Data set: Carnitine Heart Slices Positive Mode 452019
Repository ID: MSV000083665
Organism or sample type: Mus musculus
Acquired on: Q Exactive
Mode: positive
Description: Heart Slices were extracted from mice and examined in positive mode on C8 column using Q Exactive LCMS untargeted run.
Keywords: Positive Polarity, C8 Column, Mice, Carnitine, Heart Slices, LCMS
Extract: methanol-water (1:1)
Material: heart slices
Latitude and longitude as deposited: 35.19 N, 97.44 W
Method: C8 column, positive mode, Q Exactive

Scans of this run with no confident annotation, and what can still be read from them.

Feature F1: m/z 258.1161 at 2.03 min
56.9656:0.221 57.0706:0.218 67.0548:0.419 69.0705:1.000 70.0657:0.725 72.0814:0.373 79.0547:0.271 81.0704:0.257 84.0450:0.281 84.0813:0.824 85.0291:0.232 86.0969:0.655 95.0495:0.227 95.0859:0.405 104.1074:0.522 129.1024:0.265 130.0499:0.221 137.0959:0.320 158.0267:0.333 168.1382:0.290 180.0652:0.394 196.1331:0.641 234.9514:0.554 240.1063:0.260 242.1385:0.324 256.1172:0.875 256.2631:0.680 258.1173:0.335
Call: Mass differences fit H2O to 240.1063. Small ions: 130.0499 C5H8NO3+, 104.1074 C5H14NO+, 95.0859 C7H11+, 95.0495 C6H7O+, 86.0969 C5H12N+, 85.0291 C4H5O2+, 84.0813 C5H10N+, 84.0450 C4H6NO+, 81.0704 C6H9+, 79.0547 C6H7+, 72.0814 C4H10N+, 70.0657 C4H8N+, 69.0705 C5H9+, 67.0548 C5H7+, 57.0706 C4H9+. Possible markers: 104.1074 (choline), 86.0969 (leucine or isoleucine immonium), 84.0813 (lysine or pipecolate immonium). No formula scored well. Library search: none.

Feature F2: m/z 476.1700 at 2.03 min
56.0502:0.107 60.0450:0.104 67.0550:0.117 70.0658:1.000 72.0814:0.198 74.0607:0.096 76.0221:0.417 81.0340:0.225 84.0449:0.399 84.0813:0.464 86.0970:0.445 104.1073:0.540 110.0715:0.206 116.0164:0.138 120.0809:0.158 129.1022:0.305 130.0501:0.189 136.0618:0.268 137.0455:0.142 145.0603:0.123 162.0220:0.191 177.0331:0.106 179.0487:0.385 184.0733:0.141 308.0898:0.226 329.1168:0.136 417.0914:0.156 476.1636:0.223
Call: Small ions: 130.0501 C5H8NO3+, 120.0809 C8H10N+, 110.0715 C5H8N3+, 104.1073 C5H14NO+, 86.0970 C5H12N+, 84.0813 C5H10N+, 84.0449 C4H6NO+, 81.0340 C5H5O+, 74.0607 C3H8NO+, 72.0814 C4H10N+, 70.0658 C4H8N+, 67.0550 C5H7+, 60.0450 C2H6NO+, 56.0502 C3H6N+. Possible markers: 120.0809 (phenylalanine immonium), 110.0715 (histidine immonium), 104.1073 (choline). No formula scored well. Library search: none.

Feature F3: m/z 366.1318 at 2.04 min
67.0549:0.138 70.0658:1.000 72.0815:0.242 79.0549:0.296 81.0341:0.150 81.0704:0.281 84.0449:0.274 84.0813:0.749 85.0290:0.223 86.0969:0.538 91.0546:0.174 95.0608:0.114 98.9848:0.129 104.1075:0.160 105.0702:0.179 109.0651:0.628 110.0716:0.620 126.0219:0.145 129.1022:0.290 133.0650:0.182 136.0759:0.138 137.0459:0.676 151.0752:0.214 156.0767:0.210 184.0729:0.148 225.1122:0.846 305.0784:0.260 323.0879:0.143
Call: Small ions: 156.0767 C6H10N3O2+, 110.0716 C5H8N3+, 109.0651 C7H9O+, 105.0702 C8H9+, 104.1075 C5H14NO+, 95.0608 C5H7N2+, 91.0546 C7H7+, 86.0969 C5H12N+, 85.0290 C4H5O2+, 84.0813 C5H10N+, 84.0449 C4H6NO+, 81.0704 C6H9+, 81.0341 C5H5O+, 79.0549 C6H7+, 72.0815 C4H10N+, 70.0658 C4H8N+, 67.0549 C5H7+. Possible markers: 110.0716 (histidine immonium), 104.1075 (choline), 91.0546 (benzyl or tropylium). No formula scored well. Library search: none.

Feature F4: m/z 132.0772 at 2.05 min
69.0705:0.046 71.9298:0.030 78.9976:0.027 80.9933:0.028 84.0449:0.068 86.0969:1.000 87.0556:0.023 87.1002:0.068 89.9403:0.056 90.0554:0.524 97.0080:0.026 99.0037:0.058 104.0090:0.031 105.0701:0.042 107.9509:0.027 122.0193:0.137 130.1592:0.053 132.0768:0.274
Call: Composition C4H10N3O2+; not identified further. Much of the strong signal is not assigned to this ion.

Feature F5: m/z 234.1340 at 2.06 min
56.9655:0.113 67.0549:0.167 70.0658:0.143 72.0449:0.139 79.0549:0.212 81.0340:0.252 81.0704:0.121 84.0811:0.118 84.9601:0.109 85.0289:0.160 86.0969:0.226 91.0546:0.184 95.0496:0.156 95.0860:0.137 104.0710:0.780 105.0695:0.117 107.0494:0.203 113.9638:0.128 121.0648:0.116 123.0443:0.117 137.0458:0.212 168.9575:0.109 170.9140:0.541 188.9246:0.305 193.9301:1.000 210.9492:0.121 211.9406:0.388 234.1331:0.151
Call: Ion formula probably C10H20NO5+. This spectrum alone may not be enough to confirm it. Estimated probability 0.63.
Peak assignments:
  m/z 67.0549 C5H7+
  m/z 70.0658 C4H8N+
  m/z 72.0449 C3H6NO+
  m/z 79.0549 C6H7+
  m/z 81.0340 C5H5O+
  m/z 81.0704 C6H9+
  m/z 84.0811 C5H10N+
  m/z 85.0289 C4H5O2+
  m/z 86.0969 C5H12N+
  m/z 91.0546 C7H7+
  m/z 95.0496 C6H7O+
  m/z 95.0860 C7H11+
  m/z 104.0710 C4H10NO2+
  m/z 105.0695 C8H9+
  m/z 107.0494 C7H7O+
  m/z 121.0648 C8H9O+
  m/z 123.0443 C7H7O2+
  m/z 137.0458 C4H9O5+ loss of C6H11N
  m/z 234.1331 C10H20NO5+ (precursor)
Candidates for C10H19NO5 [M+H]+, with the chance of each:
  Methyl pantothenate, COC(=O)CCNC(=O)C(O)C(C)(C)CO (35%)
  none of these (65%)

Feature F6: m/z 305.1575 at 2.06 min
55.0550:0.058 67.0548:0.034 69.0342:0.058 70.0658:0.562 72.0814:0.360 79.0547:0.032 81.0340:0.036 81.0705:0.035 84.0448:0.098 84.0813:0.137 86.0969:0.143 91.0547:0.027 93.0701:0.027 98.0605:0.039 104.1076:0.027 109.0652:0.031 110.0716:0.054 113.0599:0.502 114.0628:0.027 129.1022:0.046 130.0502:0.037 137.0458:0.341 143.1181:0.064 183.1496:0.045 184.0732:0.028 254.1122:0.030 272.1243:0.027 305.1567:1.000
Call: Small ions: 130.0502 C5H8NO3+, 113.0599 C6H9O2+, 110.0716 C5H8N3+, 109.0652 C7H9O+, 98.0605 C5H8NO+, 86.0969 C5H12N+, 84.0813 C5H10N+, 84.0448 C4H6NO+, 81.0705 C6H9+, 81.0340 C5H5O+, 79.0547 C6H7+, 72.0814 C4H10N+, 70.0658 C4H8N+, 69.0342 C4H5O+, 67.0548 C5H7+, 55.0550 C4H7+. Possible markers: 84.0813 (lysine or pipecolate immonium), 84.0448 (glutamate or glutamine fragment), 70.0658 (proline immonium). No formula scored well. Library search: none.

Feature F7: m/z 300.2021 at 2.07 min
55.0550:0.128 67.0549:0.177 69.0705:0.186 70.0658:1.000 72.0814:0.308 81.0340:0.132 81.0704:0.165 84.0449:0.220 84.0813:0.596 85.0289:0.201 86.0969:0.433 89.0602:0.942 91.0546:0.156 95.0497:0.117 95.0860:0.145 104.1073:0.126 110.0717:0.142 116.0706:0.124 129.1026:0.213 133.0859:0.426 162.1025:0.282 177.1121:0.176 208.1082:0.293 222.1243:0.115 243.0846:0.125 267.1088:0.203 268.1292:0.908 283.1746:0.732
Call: Ion formula probably C12H30NO7+. A better scan would help confirm this. Estimated probability 0.79.
Peak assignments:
  m/z 55.0550 C4H7+
  m/z 67.0549 C5H7+
  m/z 69.0705 C5H9+
  m/z 81.0340 C5H5O+
  m/z 81.0704 C6H9+
  m/z 85.0289 C4H5O2+
  m/z 89.0602 C4H9O2+
  m/z 91.0546 C7H7+
  m/z 95.0497 C6H7O+
  m/z 95.0860 C7H11+
  m/z 133.0859 C6H13O3+
  m/z 283.1746 C12H27O7+ loss of NH3

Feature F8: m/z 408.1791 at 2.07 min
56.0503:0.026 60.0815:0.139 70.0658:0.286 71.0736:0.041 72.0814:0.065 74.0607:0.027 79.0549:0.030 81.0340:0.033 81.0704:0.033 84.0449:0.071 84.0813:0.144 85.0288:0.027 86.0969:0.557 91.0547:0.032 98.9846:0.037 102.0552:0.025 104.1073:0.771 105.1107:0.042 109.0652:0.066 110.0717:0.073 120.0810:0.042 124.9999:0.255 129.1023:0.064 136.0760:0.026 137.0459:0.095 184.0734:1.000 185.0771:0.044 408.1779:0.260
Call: Small ions: 110.0717 C5H8N3+, 109.0652 C7H9O+, 104.1073 C5H14NO+, 86.0969 C5H12N+, 84.0813 C5H10N+, 84.0449 C4H6NO+, 72.0814 C4H10N+, 70.0658 C4H8N+, 60.0815 C3H10N+. Possible markers: 104.1073 (choline), 70.0658 (proline immonium). No formula scored well. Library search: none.

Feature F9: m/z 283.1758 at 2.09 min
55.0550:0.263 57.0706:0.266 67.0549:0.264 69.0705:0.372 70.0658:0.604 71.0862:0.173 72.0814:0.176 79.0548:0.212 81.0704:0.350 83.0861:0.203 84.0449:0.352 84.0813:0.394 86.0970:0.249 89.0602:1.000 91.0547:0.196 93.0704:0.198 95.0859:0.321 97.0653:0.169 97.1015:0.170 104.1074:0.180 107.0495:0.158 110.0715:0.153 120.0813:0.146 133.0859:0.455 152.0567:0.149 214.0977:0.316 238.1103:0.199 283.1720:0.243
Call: Candidate ion formulas, none certain: C13H23N4O3+, score 0.60. If right, neutral C13H22N4O3, [M+H]+. Under C13H23N4O3+: peaks explained: 120.0813 C8H10N+, 110.0715 C5H8N3+, 107.0495 C7H7O+, 104.1074 C5H14NO+, 97.1015 C7H13+, 97.0653 C6H9O+, 95.0859 C7H11+, 93.0704 C7H9+, 91.0547 C7H7+, 86.0970 C5H12N+, 84.0813 C5H10N+, 84.0449 C4H6NO+, 83.0861 C6H11+, 81.0704 C6H9+, 79.0548 C6H7+, 72.0814 C4H10N+, 71.0862 C5H11+, 70.0658 C4H8N+, 69.0705 C5H9+, 67.0549 C5H7+, 57.0706 C4H9+, 55.0550 C4H7+. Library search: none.

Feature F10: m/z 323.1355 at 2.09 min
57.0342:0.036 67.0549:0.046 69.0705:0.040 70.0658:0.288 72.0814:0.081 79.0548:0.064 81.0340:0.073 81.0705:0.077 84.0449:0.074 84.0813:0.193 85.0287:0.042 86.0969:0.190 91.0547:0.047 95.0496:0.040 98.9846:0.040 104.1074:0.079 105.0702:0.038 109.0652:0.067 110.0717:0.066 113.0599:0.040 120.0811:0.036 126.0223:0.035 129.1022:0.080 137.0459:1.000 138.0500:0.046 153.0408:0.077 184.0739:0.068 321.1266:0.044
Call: Small ions: 110.0717 C5H8N3+, 109.0652 C7H9O+, 104.1074 C5H14NO+, 86.0969 C5H12N+, 84.0813 C5H10N+, 84.0449 C4H6NO+, 81.0705 C6H9+, 81.0340 C5H5O+, 79.0548 C6H7+, 72.0814 C4H10N+, 70.0658 C4H8N+. Possible markers: 84.0813 (lysine or pipecolate immonium), 70.0658 (proline immonium). No formula scored well. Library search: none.

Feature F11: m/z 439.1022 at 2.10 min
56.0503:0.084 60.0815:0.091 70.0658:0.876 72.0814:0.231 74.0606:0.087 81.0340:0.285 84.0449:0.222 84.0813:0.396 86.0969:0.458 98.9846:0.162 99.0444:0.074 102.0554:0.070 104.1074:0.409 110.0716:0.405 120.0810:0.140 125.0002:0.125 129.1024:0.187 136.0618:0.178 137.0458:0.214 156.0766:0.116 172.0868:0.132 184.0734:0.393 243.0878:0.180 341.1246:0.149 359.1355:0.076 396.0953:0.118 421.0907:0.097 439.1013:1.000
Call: Ion formula probably C17H20N4O8P+. Estimated probability 0.62.
Peak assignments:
  m/z 56.0503 C3H6N+
  m/z 60.0815 C3H10N+
  m/z 70.0658 C4H8N+
  m/z 72.0814 C4H10N+
  m/z 74.0606 C3H8NO+
  m/z 81.0340 C5H5O+
  m/z 84.0449 C4H6NO+
  m/z 84.0813 C5H10N+
  m/z 86.0969 C5H12N+
  m/z 98.9846 H4O4P+
  m/z 99.0444 C5H7O2+
  m/z 102.0554 C4H8NO2+
  m/z 104.1074 C5H14NO+
  m/z 110.0716 C5H8N3+
  m/z 120.0810 C8H10N+
  m/z 125.0002 C2H6O4P+
  m/z 129.1024 C6H13N2O+
  m/z 136.0618 C4H10NO4+
  m/z 156.0766 C6H10N3O2+
  m/z 172.0868 C10H10N3+
  m/z 341.1246 C17H17N4O4+ loss of H3PO4
  m/z 359.1355 C17H19N4O5+ loss of HPO3
  m/z 396.0953 C16H19N3O7P+ loss of HNCO
  m/z 421.0907 C17H18N4O7P+ loss of H2O
  m/z 439.1013 C17H20N4O8P+ (precursor)
Candidates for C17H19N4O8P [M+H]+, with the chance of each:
  Cc1cc2nc3c(O)nc(=O)nc-3n(CC(O)C(O)C3COP(=O)(O)O3)c2cc1C (48%)
  none of these (52%)

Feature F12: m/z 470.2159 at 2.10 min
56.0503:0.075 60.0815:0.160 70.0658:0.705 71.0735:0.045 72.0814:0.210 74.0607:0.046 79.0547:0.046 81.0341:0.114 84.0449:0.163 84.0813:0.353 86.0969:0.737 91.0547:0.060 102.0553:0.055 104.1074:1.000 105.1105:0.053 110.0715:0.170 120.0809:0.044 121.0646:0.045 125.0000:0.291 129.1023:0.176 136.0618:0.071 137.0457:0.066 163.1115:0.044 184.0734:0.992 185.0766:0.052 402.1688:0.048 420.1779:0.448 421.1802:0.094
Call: Ion C19H37NO10P+, likely [M+H]+ of C19H36NO10P; structure open. A better scan would help confirm this. Estimated probability 0.71.
Peak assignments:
  m/z 56.0503 C3H6N+
  m/z 60.0815 C3H10N+
  m/z 70.0658 C4H8N+
  m/z 72.0814 C4H10N+
  m/z 74.0607 C3H8NO+
  m/z 79.0547 C6H7+
  m/z 81.0341 C5H5O+
  m/z 84.0449 C4H6NO+
  m/z 84.0813 C5H10N+
  m/z 86.0969 C5H12N+
  m/z 91.0547 C7H7+
  m/z 102.0553 C4H8NO2+
  m/z 104.1074 C5H14NO+
  m/z 120.0809 C8H10N+
  m/z 121.0646 C8H9O+
  m/z 125.0000 C2H6O4P+
  m/z 136.0618 C4H10NO4+
  m/z 137.0457 C4H9O5+
  m/z 163.1115 C11H15O+
  m/z 184.0734 C5H15NO4P+
  m/z 402.1688 C18H29NO7P+ loss of CH8O3
  m/z 420.1779 C18H31NO8P+ loss of CH6O2

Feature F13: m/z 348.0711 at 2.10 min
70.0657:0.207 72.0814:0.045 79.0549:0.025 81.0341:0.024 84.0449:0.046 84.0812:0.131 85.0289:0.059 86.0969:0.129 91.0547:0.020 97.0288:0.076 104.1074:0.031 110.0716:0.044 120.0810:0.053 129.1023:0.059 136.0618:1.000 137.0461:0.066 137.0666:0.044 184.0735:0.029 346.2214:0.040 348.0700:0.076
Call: Ion C10H15N5O7P+, likely [M+H]+ of C10H14N5O7P; structure open. Estimated probability 0.72.
Peak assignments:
  m/z 70.0657 C4H8N+
  m/z 72.0814 C4H10N+
  m/z 84.0449 C4H6NO+
  m/z 84.0812 C5H10N+
  m/z 85.0289 C4H5O2+
  m/z 86.0969 C5H12N+
  m/z 97.0288 C5H5O2+
  m/z 110.0716 C5H8N3+
  m/z 120.0810 C8H10N+
  m/z 129.1023 C6H13N2O+
  m/z 137.0461 C5H5N4O+
  m/z 348.0700 C10H15N5O7P+ (precursor)

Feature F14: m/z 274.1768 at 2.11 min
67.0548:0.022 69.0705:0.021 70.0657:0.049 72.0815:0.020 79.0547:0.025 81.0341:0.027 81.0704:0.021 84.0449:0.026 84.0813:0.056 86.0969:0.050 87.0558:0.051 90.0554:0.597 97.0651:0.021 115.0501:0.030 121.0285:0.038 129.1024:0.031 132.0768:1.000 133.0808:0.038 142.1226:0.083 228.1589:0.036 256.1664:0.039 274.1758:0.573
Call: Candidate ion formulas, none certain: C12H24N3O4+, score 0.57. If right, neutral C12H23N3O4, [M+H]+. Under C12H24N3O4+: fragment formulas: 142.1226 C8H16NO+, 132.0768 C4H10N3O2+, 90.0554 C3H8NO2+, 87.0558 C3H7N2O+, 86.0969 C5H12N+, 84.0813 C5H10N+, 70.0657 C4H8N+. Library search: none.

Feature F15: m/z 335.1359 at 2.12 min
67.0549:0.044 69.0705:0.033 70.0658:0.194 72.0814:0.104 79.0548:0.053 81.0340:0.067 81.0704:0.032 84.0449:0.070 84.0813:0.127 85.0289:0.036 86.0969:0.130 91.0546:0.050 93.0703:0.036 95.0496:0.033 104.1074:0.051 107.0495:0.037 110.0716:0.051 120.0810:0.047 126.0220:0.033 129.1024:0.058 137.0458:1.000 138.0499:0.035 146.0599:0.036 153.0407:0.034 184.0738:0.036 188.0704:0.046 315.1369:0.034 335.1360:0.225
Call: Small ions: 110.0716 C5H8N3+, 104.1074 C5H14NO+, 91.0546 C7H7+, 86.0969 C5H12N+, 84.0813 C5H10N+, 84.0449 C4H6NO+, 81.0340 C5H5O+, 79.0548 C6H7+, 72.0814 C4H10N+, 70.0658 C4H8N+. Possible markers: 70.0658 (proline immonium). Candidate ion formulas, none certain: C15H19N4O5+, score 0.11; C16H15N8O+, score 0.09. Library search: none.
